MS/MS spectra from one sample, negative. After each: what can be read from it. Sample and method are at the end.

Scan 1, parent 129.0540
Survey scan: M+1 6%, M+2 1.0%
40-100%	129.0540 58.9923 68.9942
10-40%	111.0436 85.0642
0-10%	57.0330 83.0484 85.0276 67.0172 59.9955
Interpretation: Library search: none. No formula scored well. Neutral losses: H2O to 111.0436, CO2 to 85.0642. Observed at 2.8 min. Collision energy 35.

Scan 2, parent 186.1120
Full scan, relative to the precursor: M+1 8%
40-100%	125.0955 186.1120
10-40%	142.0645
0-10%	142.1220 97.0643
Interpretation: Composition C9H16NO3-; not identified further. A better scan would help confirm this. Some main peaks are unassigned, so the spectrum may be mixed. Observed at 2.8 min. Collision energy 35.

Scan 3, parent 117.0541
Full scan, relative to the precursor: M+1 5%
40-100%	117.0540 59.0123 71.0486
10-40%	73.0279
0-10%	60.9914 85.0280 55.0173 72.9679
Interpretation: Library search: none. No formula scored well. Neutral losses: CH2O2 to 71.0486, C4H8 to 60.9914. Observed at 2.8 min. Collision energy 35.

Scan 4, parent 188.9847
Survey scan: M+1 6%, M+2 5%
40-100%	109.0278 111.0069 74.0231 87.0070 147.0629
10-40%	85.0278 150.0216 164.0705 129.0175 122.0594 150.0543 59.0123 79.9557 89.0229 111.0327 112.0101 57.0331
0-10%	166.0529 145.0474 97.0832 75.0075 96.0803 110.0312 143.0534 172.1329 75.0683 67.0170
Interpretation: Ion formula probably C6H5O5S-. The call may need more than this one scan. Some main peaks are unassigned, so the spectrum may be mixed. Observed at 2.9 min. Collision energy 35.

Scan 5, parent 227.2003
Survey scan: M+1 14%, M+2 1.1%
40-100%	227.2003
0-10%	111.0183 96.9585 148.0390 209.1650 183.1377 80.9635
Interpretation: Ion formula probably C14H27O2-. A better scan would help confirm this. Observed at 2.9 min. Collision energy 35.

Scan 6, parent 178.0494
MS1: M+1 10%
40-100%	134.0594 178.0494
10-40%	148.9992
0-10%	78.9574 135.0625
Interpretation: Ion formula probably C9H8NO3-. The call may need more than this one scan. Observed at 3.0 min. Collision energy 35.

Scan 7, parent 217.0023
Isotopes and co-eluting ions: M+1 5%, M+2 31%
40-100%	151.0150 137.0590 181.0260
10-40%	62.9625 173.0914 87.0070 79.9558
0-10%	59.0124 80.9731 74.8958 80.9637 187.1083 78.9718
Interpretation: Ion formula probably C7H6ClN2O4-. A better scan would help confirm this. Confidence 0.79. Observed at 3.0 min. Collision energy 35.
Annotated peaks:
- 181.0260: C7H5N2O4- (HCl lost)

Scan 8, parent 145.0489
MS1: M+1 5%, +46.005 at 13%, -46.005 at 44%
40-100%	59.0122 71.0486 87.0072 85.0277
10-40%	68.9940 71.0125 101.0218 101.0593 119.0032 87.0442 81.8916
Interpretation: Composition C6H9O4-; not identified further. A better scan would help confirm this. Some main peaks are unassigned, so the spectrum may be mixed. Observed at 3.1 min. Collision energy 40.

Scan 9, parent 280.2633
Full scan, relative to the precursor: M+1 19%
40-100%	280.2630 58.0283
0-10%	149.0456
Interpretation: Composition C18H34NO-; not identified further. Observed at 3.2 min. Collision energy 35.

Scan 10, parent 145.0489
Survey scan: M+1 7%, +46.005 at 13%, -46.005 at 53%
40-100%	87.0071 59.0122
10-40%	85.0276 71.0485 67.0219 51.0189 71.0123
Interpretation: Composition C6H9O4-; not identified further. A better scan would help confirm this. Some main peaks are unassigned, so the spectrum may be mixed. Observed at 3.2 min. Collision energy 35.

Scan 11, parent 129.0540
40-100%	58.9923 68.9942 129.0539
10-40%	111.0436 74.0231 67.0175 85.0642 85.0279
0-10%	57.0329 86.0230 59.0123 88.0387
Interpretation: Ion formula probably C6H9O3-. The spectrum may be mixed. Observed at 3.2 min. Collision energy 35.

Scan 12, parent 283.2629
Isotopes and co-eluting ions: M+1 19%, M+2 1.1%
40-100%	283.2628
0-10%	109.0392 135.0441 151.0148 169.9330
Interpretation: Composition C18H35O2-; not identified further. Observed at 3.2 min. Collision energy 35.

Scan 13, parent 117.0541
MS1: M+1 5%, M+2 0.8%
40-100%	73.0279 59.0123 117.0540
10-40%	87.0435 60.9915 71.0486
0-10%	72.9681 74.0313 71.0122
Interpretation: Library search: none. No formula scored well. Neutral losses: CH2O to 87.0435, CH2O2 to 71.0486, C4H8 to 60.9915. Observed at 3.3 min. Collision energy 35.

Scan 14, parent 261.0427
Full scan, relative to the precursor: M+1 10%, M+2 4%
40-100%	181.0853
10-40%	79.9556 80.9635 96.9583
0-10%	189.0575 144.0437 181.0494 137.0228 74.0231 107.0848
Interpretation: Ion formula probably C10H13O6S-. Observed at 3.3 min. Collision energy 35.

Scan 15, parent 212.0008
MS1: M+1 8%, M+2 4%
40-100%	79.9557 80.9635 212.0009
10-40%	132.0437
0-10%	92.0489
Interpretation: Composition C8H6NO4S-; not identified further. A better scan would help confirm this. Some main peaks are unassigned, so the spectrum may be mixed. Observed at 3.3 min. Collision energy 35.

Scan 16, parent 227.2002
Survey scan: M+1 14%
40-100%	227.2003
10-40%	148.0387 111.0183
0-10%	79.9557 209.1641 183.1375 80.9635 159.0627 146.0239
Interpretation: Ion formula probably C14H27O2-. A better scan would help confirm this. Observed at 3.4 min. Collision energy 35.

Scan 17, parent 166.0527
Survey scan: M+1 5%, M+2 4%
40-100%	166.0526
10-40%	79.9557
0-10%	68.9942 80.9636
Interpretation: Reads as inorganic or metal-containing ion. A better scan would help confirm this. Confidence 0.78. Observed at 3.5 min. Collision energy 35.

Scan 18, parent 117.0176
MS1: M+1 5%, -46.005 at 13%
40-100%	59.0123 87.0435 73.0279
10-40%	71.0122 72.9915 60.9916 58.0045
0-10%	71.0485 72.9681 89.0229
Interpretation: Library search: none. No formula scored well. Neutral losses: CO2 to 73.0279, CH2O2 to 71.0122. Observed at 3.6 min. Collision energy 35.

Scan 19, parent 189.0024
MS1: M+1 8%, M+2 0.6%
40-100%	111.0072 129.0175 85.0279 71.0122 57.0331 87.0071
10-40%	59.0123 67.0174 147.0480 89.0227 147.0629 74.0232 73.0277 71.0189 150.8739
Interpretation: Ion C6H5O7-, likely [M-H]- of C6H6O7; structure open. Some main peaks are unassigned, so the spectrum may be mixed. Observed at 3.6 min. Collision energy 35.

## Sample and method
Sample origin: Mus musculus
MS platform: Thermo Q Exactive Orbitrap
Material: maternal serum
Genotype: wild type dam
Health: normal pregnancy (euglycemic)
Time: embryonic day 15
Treatment: 13C-glucose infusion of dam for 3 hours
Dataset: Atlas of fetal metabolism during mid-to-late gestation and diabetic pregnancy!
